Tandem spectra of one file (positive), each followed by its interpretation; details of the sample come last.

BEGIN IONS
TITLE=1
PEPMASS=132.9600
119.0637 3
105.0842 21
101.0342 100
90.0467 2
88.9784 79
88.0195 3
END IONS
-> Reads as inorganic or metal-containing ion. This scan alone may not settle the call. (p = 0.78). Elutes at 11.7 min.

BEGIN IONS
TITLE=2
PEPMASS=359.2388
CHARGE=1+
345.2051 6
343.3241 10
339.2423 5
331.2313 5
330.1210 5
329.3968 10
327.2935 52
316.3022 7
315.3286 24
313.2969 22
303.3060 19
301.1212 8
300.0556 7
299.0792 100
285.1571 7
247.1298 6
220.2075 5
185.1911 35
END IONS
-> Reads as siloxane background ion. This scan alone may not settle the call. (p = 0.93). Elutes at 11.7 min.

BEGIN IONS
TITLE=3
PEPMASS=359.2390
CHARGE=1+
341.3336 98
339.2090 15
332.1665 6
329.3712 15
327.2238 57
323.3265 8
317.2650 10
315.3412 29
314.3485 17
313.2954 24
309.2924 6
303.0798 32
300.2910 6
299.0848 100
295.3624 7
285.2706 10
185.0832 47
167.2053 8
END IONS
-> Reads as siloxane background ion. This scan alone may not settle the call. (p = 0.93). Elutes at 11.8 min.

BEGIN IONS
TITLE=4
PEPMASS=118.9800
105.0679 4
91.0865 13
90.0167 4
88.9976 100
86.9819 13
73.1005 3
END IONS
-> Reads as inorganic or metal-containing ion. This scan alone may not settle the call. (p = 0.78). Elutes at 11.8 min.

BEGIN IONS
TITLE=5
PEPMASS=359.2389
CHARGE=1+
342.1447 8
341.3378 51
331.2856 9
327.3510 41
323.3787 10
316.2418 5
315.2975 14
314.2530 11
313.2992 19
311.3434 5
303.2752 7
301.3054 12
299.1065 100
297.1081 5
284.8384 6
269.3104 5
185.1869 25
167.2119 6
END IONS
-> Reads as siloxane background ion. This scan alone may not settle the call. (p = 0.93). Elutes at 11.8 min.

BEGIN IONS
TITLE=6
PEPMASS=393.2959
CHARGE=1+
375.3465 10
361.3287 6
357.3659 3
349.3083 2
347.2834 4
333.3758 2
281.2840 100 C19H37O+
END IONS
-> Tentative composition C22H42NaO4+. Another ion of the same compound would help confirm this. (p = 0.70). Elutes at 11.8 min.

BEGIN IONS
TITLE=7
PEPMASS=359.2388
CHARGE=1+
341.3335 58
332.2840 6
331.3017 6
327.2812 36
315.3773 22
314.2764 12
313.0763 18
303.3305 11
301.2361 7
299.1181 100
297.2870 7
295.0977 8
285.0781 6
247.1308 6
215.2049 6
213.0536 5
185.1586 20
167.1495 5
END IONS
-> Reads as siloxane background ion. This scan alone may not settle the call. (p = 0.92). Elutes at 11.8 min.

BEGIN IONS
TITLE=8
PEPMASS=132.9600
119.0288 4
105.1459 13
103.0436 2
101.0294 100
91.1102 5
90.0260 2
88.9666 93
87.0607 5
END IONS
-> Reads as inorganic or metal-containing ion. This scan alone may not settle the call. (p = 0.78). Elutes at 11.8 min.

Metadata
Organism: Homo sapiens
Instrument: LTQ Orbitrap Velos (Thermo Scientific)
Material: maternal plasma
Study: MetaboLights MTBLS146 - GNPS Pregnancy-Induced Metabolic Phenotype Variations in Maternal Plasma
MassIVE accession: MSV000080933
